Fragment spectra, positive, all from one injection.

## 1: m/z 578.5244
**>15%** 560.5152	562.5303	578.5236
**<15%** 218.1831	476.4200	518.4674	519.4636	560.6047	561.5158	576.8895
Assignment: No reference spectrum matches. Ranked ion formulas (unconfirmed): C35H68N3O3+ (48% of fragment height). If right, neutral C35H67N3O3, [M+H]+. If C35H68N3O3+: fragment formulas: 560.5152 C35H66N3O2+, 518.4674 C32H60N3O2+, 476.4200 C29H54N3O2+. Precursor loses H2O to 560.5152. It comes off at 14.7 min.

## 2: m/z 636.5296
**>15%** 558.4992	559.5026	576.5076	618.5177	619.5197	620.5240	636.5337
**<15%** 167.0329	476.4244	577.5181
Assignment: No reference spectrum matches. No formula scored well. Precursor loses H2O to 618.5177, C2H4O2 to 576.5076. It comes off at 14.5 min.

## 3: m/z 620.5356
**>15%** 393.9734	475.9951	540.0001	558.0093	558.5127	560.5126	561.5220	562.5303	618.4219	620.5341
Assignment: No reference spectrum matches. No formula scored well. Precursor loses C2H4O2 to 560.5126. It comes off at 15.3 min.

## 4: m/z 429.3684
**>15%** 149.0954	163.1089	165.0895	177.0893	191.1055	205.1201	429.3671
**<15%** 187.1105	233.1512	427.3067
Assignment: The ion is C29H49O2+. This scan alone may not settle the call. Estimated probability 0.94. It comes off at 14.8 min.
Annotated peaks: m/z 429.3671 C29H49O2+ (precursor); m/z 233.1512 C15H21O2+; m/z 205.1201 C13H17O2+; m/z 191.1055 C12H15O2+; m/z 187.1105 C13H15O+; m/z 177.0893 C11H13O2+; m/z 165.0895 C10H13O2+; m/z 149.0954 C10H13O+

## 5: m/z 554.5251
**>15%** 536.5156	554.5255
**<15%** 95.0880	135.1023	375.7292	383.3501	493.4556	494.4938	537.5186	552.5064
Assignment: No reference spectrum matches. Ranked ion formulas (unconfirmed): C33H68N3O3+ (49% of fragment height). Precursor loses H2O to 536.5156. It comes off at 15.0 min.

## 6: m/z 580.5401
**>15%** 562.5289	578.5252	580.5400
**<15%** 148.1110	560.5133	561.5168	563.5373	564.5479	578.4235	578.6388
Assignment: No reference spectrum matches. Ranked ion formulas (unconfirmed): C40H70NO+ (53% of fragment height). If right, neutral C40H69NO, [M+H]+. If C40H70NO+: peaks explained: 562.5289 C40H68N+, 148.1110 C10H14N+. Precursor loses H2O to 562.5289. It comes off at 15.0 min.

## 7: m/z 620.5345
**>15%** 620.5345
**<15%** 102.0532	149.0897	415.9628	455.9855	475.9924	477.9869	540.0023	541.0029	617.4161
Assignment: Reads as inorganic or metal-containing ion. This scan alone may not settle the call. Estimated probability 0.76. It comes off at 14.5 min.

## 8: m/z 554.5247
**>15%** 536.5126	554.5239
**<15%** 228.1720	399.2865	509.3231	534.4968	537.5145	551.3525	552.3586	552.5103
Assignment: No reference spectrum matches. Ranked ion formulas (unconfirmed): C33H68N3O3+ (36% of fragment height). Precursor loses H2O to 536.5126. It comes off at 14.9 min.

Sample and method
Listed for the study as a whole: Homo sapiens, Rattus norvegicus
MS platform: maXis
Preparation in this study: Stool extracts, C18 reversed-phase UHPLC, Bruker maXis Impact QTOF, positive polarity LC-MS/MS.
Sample metadata: method: C18 RP-UHPLC, positive mode, Bruker maXis Impact; material: stool
Project: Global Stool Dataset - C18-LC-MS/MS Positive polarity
Keywords: Stool
